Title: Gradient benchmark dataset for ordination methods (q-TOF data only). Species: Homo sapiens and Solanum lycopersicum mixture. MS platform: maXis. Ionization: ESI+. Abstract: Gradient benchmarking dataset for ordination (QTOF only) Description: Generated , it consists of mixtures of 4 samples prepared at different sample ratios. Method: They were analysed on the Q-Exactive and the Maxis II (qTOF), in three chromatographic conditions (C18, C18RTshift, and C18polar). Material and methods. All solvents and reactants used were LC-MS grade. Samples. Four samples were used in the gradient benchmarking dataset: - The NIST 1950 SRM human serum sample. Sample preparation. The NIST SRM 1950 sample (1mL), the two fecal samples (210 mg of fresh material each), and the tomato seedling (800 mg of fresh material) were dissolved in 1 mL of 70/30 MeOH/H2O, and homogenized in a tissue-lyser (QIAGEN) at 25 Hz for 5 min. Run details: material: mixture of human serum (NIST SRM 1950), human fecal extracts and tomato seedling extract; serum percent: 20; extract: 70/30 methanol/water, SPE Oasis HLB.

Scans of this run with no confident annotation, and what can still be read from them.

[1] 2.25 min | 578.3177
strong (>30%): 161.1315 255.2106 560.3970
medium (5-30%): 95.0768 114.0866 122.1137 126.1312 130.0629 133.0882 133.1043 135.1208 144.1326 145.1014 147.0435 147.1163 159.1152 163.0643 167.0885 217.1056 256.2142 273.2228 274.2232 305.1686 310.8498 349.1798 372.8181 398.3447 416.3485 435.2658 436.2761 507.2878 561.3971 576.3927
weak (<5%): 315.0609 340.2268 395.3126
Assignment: Tentative composition C28H44N5O8+. The call may need more than this one scan.

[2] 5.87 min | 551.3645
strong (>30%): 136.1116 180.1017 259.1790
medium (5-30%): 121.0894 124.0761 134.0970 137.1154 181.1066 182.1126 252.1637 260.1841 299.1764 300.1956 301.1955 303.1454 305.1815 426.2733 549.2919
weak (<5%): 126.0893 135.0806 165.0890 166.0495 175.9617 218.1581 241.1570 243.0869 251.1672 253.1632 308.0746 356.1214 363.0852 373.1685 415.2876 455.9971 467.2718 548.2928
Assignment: By mass alone: 136.1116 C9H14N+, 134.0970 C9H12N+, 124.0761 C7H10NO+.

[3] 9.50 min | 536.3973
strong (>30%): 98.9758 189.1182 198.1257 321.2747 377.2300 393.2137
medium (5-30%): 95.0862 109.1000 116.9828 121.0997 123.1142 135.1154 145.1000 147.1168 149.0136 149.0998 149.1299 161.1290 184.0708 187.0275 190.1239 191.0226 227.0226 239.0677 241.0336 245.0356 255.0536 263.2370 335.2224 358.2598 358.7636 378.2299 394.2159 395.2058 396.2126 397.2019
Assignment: By mass alone: 147.1168 C11H15+, 95.0862 C7H11+.

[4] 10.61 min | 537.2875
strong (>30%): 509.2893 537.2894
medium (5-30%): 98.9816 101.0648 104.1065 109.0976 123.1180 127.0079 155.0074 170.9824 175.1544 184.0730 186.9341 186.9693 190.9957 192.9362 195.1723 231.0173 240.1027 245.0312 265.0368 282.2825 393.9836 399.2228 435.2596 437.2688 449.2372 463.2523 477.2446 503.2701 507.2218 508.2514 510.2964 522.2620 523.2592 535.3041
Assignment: Precursor loses CO to 509.2893. By mass alone: 104.1065 C5H14NO+.

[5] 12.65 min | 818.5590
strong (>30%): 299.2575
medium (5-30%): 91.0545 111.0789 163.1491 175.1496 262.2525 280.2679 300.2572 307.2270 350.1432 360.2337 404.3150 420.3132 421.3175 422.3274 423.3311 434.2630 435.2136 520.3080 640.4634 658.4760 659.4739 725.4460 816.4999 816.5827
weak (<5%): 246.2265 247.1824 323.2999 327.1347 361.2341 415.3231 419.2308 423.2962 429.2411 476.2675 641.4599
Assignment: By mass alone: 163.1491 C12H19+, 91.0545 C7H7+.

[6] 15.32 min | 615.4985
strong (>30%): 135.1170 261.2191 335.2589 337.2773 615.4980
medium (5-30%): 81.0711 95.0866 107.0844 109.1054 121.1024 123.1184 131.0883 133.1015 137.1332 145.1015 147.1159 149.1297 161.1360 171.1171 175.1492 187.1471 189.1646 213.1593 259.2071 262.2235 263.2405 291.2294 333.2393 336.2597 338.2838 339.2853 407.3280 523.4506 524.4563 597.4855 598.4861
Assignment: Ion formula C39H67O5+; adduct and structure open. A better scan would help confirm this.

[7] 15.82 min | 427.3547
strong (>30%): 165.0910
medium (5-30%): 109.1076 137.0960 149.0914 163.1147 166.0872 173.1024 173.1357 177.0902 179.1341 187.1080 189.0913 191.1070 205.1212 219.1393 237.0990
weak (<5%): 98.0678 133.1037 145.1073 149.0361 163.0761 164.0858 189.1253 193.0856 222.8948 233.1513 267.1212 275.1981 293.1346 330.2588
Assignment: Tentative formulas, best first: C24H47N2O4+, score 0.51. Top candidate: [M+H]+ of C24H46N2O4. If C24H47N2O4+: peaks explained: 275.1981 C13H27N2O4+, 233.1513 C10H21N2O4+, 219.1393 C14H19O2+, 193.0856 C11H13O3+, 191.1070 C12H15O2+, 189.0913 C12H13O2+, 187.1080 C8H15N2O3+, 166.0872 C9H12NO2+, 165.0910 C10H13O2+, 163.0761 C10H11O2+, 149.0914 C5H13N2O3+, 137.0960 C9H13O+.
